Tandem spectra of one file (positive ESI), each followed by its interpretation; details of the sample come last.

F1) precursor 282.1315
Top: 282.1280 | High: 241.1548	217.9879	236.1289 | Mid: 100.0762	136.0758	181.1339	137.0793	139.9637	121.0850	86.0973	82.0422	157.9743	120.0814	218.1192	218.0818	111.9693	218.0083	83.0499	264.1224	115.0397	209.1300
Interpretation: Fragments with one fitting formula: 120.0814 C8H10N+, 115.0397 C5H7O3+, 100.0762 C5H10NO+, 83.0499 C5H7O+. Possible markers: 120.0814 (phenylalanine immonium). No formula scored well. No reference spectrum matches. Retention time: 0.5 min.

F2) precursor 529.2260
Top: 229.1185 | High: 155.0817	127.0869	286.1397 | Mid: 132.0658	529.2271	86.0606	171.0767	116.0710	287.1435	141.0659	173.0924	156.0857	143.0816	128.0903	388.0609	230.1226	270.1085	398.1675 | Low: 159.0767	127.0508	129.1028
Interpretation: Fragments with one fitting formula: 173.0924 C7H13N2O3+, 171.0767 C7H11N2O3+, 155.0817 C7H11N2O2+, 143.0816 C6H11N2O2+, 141.0659 C6H9N2O2+, 132.0658 C5H10NO3+, 127.0869 C6H11N2O+, 116.0710 C5H10NO2+, 86.0606 C4H8NO+. Tentative formulas, best first: C21H33N6O10+ (score 0.16, explains 90%). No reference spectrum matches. Retention time: 0.7 min.

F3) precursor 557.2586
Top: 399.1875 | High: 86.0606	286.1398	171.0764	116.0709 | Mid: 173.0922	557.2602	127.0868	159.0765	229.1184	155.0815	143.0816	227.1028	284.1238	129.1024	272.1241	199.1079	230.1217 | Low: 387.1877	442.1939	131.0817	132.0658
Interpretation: Fragments with one fitting formula: 173.0922 C7H13N2O3+, 171.0764 C7H11N2O3+, 159.0765 C6H11N2O3+, 155.0815 C7H11N2O2+, 143.0816 C6H11N2O2+, 129.1024 C6H13N2O+, 127.0868 C6H11N2O+, 116.0709 C5H10NO2+, 86.0606 C4H8NO+. Tentative formulas, best first: C24H33N10O6+ (score 0.09, explains 100%). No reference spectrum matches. Retention time: 0.9 min.

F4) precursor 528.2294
Top: 127.0868 [C6H11N2O+]	155.0816 [C7H11N2O2+]	286.1398 [C12H20N3O5+]	229.1183 [C10H17N2O4+] | High: 86.0606 [C4H8NO+] | Mid: 132.0657 [C5H10NO3+]	528.2296 [C22H34N5O10+ precursor]	171.0764 [C7H11N2O3+]	225.0870 [C10H13N2O4+]	173.0922 [C7H13N2O3+]	116.0709 [C5H10NO2+]	399.1876 [C17H27N4O7+ (C5H7NO3 lost)]	351.1661	197.0921 [C9H13N2O3+]	510.2193 [C22H32N5O9+ (H2O lost)]	384.1950	143.0816 [C6H11N2O2+]	129.1025 [C6H13N2O+]	287.1428 | Low: 492.2086 [C22H30N5O8+ (2 H2O lost)]	268.1290 [C12H18N3O4+]	379.1613
Interpretation: Ion C22H34N5O10+, likely [M+H]+ of C22H33N5O10; structure open. Retention time: 0.9 min.
Chance of each structure for C22H33N5O10 [M+H]+: 11% NC(CCC(=O)O)C(=O)N1CC(O)CC1C(=O)NCC(=O)N1CCCC1C(=O)N1CC(O)CC1C(=O)O (in silico); 89% not listed

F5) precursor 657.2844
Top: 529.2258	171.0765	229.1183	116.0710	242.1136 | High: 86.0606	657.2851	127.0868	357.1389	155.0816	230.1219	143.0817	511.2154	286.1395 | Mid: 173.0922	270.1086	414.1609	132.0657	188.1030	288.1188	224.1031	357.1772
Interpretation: Fragments with one fitting formula: 173.0922 C7H13N2O3+, 171.0765 C7H11N2O3+, 155.0816 C7H11N2O2+, 143.0817 C6H11N2O2+, 132.0657 C5H10NO3+, 127.0868 C6H11N2O+, 116.0710 C5H10NO2+, 86.0606 C4H8NO+. No formula scored well. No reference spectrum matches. Retention time: 0.9 min.

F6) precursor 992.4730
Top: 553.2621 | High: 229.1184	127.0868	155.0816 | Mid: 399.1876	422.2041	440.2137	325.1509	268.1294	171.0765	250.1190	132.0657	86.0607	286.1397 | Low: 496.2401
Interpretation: Fragments with one fitting formula: 171.0765 C7H11N2O3+, 155.0816 C7H11N2O2+, 132.0657 C5H10NO3+, 127.0868 C6H11N2O+, 86.0607 C4H8NO+. No formula scored well. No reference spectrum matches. Retention time: 0.9 min.

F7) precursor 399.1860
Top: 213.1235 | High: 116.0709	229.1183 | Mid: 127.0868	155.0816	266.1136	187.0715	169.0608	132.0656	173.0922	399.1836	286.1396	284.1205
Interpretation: Fragments with one fitting formula: 173.0922 C7H13N2O3+, 169.0608 C7H9N2O3+, 155.0816 C7H11N2O2+, 132.0656 C5H10NO3+, 127.0868 C6H11N2O+, 116.0709 C5H10NO2+. No formula scored well. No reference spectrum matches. Retention time: 0.9 min.

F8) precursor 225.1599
Top: 225.1597 [C12H21N2O2+ precursor] | High: 141.1022 [C7H13N2O+ (C5H8O lost)]	197.1649 [C11H21N2O+ (CO lost)] | Mid: 84.0814 [C5H10N+ (C7H11NO2 lost)]	86.0970 [C5H12N+ (C7H9NO2 lost)]	112.0760 [C6H10NO+ (C6H11NO lost)]	85.0402 [C3H5N2O+ (C9H16O lost)]	152.1435 [C10H18N+ (C2H3NO2 lost)]	113.1077 [C6H13N2+ (C6H8O2 lost)] | Low: 96.0813 [C6H10N+ (C6H11NO2 lost)]	169.0972 [C8H13N2O2+ (C4H8 lost)]	180.1383 [C11H18NO+ (CH3NO lost)]	113.0349 [C4H5N2O2+ (C8H16 lost)]	86.0606 [C4H8NO+ (C8H13NO lost)]	113.0713 [C5H9N2O+ (C7H12O lost)]	197.1285 [C10H17N2O2+ (C2H4 lost)]
Interpretation: Ion C12H21N2O2+, likely [M+H]+ of C12H20N2O2; structure open. Retention time: 0.9 min.

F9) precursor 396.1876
Top: 396.1877 [C17H26N5O6+ precursor] | High: 207.1130 [C11H15N2O2+ (C6H11N3O4 lost)] | Mid: 110.0604 [C6H8NO+]	208.0969 [C11H14NO3+ (C6H12N4O3 lost)]	164.1072 [C10H14NO+]	337.1396 [C16H21N2O6+ (CH5N3 lost)]	163.1230 [C10H15N2+]	239.1028 [C11H15N2O4+ (C6H11N3O2 lost)]	206.1290 [C11H16N3O+ (C6H10N2O5 lost)]	250.1187 [C12H16N3O3+ (C5H10N2O3 lost)]	334.1397 [C16H20N3O5+ (CH6N2O lost)] | Low: 333.1557 [C16H21N4O4+ (CH5NO2 lost)]	336.1555 [C16H22N3O5+ (CH4N2O lost)]	127.0867 [C6H11N2O+]	122.0604 [C7H8NO+]	293.1491 [C15H21N2O4+ (C2H5N3O2 lost)]	86.0607 [C4H8NO+]	379.1611 [C17H23N4O6+ (NH3 lost)]	113.0713 [C5H9N2O+]	290.1498 [C15H20N3O3+ (C2H6N2O3 lost)]	378.1770 [C17H24N5O5+ (H2O lost)]	162.0914 [C10H12NO+]
Interpretation: Tentative composition C17H26N5O6+. Retention time: 1.0 min.

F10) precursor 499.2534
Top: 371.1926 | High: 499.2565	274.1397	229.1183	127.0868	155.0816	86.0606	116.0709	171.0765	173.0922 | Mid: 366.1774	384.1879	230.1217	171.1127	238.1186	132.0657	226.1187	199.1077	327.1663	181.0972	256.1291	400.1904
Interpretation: Fragments with one fitting formula: 173.0922 C7H13N2O3+, 171.0765 C7H11N2O3+, 155.0816 C7H11N2O2+, 132.0657 C5H10NO3+, 127.0868 C6H11N2O+, 116.0709 C5H10NO2+, 86.0606 C4H8NO+. No formula scored well. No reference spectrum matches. Retention time: 1.0 min.

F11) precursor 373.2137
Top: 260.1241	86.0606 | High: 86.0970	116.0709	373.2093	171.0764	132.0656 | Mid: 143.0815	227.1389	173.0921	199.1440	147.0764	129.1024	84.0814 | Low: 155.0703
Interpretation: Fragments with one fitting formula: 173.0921 C7H13N2O3+, 171.0764 C7H11N2O3+, 147.0764 C5H11N2O3+, 143.0815 C6H11N2O2+, 132.0656 C5H10NO3+, 129.1024 C6H13N2O+, 116.0709 C5H10NO2+, 86.0970 C5H12N+, 86.0606 C4H8NO+, 84.0814 C5H10N+. Possible markers: 86.0970 (leucine or isoleucine immonium). No formula scored well. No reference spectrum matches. Retention time: 1.1 min.

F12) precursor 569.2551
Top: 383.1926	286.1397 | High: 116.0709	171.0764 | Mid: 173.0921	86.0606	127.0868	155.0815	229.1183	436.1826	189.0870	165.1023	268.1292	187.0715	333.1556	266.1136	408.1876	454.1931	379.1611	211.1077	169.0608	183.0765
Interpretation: Fragments with one fitting formula: 173.0921 C7H13N2O3+, 171.0764 C7H11N2O3+, 169.0608 C7H9N2O3+, 165.1023 C9H13N2O+, 155.0815 C7H11N2O2+, 127.0868 C6H11N2O+, 116.0709 C5H10NO2+, 86.0606 C4H8NO+. No formula scored well. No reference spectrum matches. Retention time: 1.1 min.

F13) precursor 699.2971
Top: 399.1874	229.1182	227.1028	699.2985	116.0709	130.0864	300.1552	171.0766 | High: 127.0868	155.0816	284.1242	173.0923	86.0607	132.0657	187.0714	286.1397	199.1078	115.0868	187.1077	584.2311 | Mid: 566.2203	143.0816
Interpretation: Fragments with one fitting formula: 173.0923 C7H13N2O3+, 171.0766 C7H11N2O3+, 155.0816 C7H11N2O2+, 143.0816 C6H11N2O2+, 132.0657 C5H10NO3+, 130.0864 C6H12NO2+, 127.0868 C6H11N2O+, 116.0709 C5H10NO2+, 115.0868 C5H11N2O+, 86.0607 C4H8NO+. No formula scored well. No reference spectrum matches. Retention time: 1.2 min.

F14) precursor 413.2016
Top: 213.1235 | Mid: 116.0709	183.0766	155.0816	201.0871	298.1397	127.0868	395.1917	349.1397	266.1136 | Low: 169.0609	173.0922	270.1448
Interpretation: Fragments with one fitting formula: 155.0816 C7H11N2O2+, 127.0868 C6H11N2O+, 116.0709 C5H10NO2+. No formula scored well. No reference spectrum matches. Retention time: 1.2 min.

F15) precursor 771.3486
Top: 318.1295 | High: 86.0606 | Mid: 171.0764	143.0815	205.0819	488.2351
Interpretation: Fragments with one fitting formula: 171.0764 C7H11N2O3+, 143.0815 C6H11N2O2+, 86.0606 C4H8NO+. No formula scored well. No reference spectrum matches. Retention time: 1.3 min.

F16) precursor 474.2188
Top: 315.1663	86.0970 [C5H12N+] | High: 132.0657 [C5H10NO3+]	343.1613 [C14H23N4O6+ (C5H9NO3 lost)]	297.1557	230.0772 [C8H12N3O5+]	241.1183 [C11H17N2O4+]	173.0558 [C6H9N2O4+] | Mid: 127.0504 [C5H7N2O2+]	145.0608 [C5H9N2O3+]	86.0606 [C4H8NO+]	143.1180 [C7H15N2O+]	240.1344 [C11H18N3O3+]	298.1397 [C13H20N3O5+ (C6H12N2O4 lost)]	185.0558 [C7H9N2O4+]	116.0709 [C5H10NO2+]	171.1127 [C8H15N2O2+]	213.0507 [C8H9N2O5+]	245.1496 [C11H21N2O4+]	474.2194 [C19H32N5O9+ precursor]	98.0969 [C6H12N+]	325.1510
Interpretation: Tentative composition C19H32N5O9+. Retention time: 1.3 min.
Chance of each structure for C19H31N5O9 [M+H]+: 20% CCC(C)C(NC(=O)CNC(=O)C(CC(=O)O)NC(=O)CN)C(=O)N1CC(O)CC1C(=O)O (in silico); 80% not listed

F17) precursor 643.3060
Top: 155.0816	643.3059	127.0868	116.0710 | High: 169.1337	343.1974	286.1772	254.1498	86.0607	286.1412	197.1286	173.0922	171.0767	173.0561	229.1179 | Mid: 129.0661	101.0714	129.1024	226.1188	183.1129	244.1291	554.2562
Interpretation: Fragments with one fitting formula: 173.0922 C7H13N2O3+, 173.0561 C6H9N2O4+, 171.0767 C7H11N2O3+, 169.1337 C9H17N2O+, 155.0816 C7H11N2O2+, 129.1024 C6H13N2O+, 129.0661 C5H9N2O2+, 127.0868 C6H11N2O+, 116.0710 C5H10NO2+, 101.0714 C4H9N2O+, 86.0607 C4H8NO+. No formula scored well. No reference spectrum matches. Retention time: 1.4 min.

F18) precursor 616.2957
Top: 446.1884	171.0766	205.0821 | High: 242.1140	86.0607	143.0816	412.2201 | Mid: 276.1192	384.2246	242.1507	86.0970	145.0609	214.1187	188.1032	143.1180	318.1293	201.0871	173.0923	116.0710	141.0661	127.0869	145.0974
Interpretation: Fragments with one fitting formula: 173.0923 C7H13N2O3+, 171.0766 C7H11N2O3+, 145.0974 C6H13N2O2+, 145.0609 C5H9N2O3+, 143.1180 C7H15N2O+, 143.0816 C6H11N2O2+, 141.0661 C6H9N2O2+, 127.0869 C6H11N2O+, 116.0710 C5H10NO2+, 86.0970 C5H12N+, 86.0607 C4H8NO+. No formula scored well. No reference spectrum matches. Retention time: 1.5 min.

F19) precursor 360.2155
Top: 211.1079 [C10H15N2O3+ (C6H15NO3 lost)]	129.1025 [C6H13N2O+] | High: 84.0814 [C5H10N+] | Mid: 360.2157 [C16H30N3O6+ precursor]	229.1184 [C10H17N2O4+ (C6H13NO2 lost)]	194.0814 [C10H12NO3+ (C6H18N2O3 lost)]	137.0235 [C7H5O3+]	247.1288 [C10H19N2O5+ (C6H11NO lost)]	86.0970 [C5H12N+]	193.0973 [C10H13N2O2+ (C6H17NO4 lost)]	342.2027 [C16H28N3O5+ (H2O lost)]	132.0657 [C5H10NO3+]
Interpretation: Ion C16H30N3O6+, likely [M+H]+ of C16H29N3O6; structure open. Retention time: 1.5 min.

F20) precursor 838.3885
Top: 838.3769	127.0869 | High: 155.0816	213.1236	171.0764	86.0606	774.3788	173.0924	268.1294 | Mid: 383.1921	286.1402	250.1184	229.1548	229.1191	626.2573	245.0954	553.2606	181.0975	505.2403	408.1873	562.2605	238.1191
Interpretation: Fragments with one fitting formula: 173.0924 C7H13N2O3+, 171.0764 C7H11N2O3+, 155.0816 C7H11N2O2+, 127.0869 C6H11N2O+, 86.0606 C4H8NO+. No formula scored well. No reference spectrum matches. Retention time: 1.7 min.

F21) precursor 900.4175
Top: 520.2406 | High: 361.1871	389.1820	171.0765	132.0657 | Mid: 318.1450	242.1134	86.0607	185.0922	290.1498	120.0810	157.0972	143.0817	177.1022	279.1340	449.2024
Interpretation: Fragments with one fitting formula: 171.0765 C7H11N2O3+, 157.0972 C7H13N2O2+, 143.0817 C6H11N2O2+, 132.0657 C5H10NO3+, 120.0810 C8H10N+, 86.0607 C4H8NO+. Possible markers: 120.0810 (phenylalanine immonium). No formula scored well. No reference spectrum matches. Retention time: 2.1 min.

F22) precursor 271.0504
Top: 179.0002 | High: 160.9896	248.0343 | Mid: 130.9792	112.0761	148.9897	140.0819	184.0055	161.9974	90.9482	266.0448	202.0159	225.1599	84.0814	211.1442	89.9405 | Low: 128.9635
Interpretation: Likely iron adduct ion: FeC10H17NO4+. Retention time: 2.2 min.

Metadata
Source: Alteromonas
Mass spectrometer: Q Exactive
Preparation in this study: Culture extracts, PPL solid-phase extraction, with or without acidification to pH 2; Q Exactive DDA-MS/MS, native ESI with or without post-column iron addition.
Medium: iron-supplemented medium
Genotype: wild type
Extract: PPL SPE, acidified to pH 2
Method: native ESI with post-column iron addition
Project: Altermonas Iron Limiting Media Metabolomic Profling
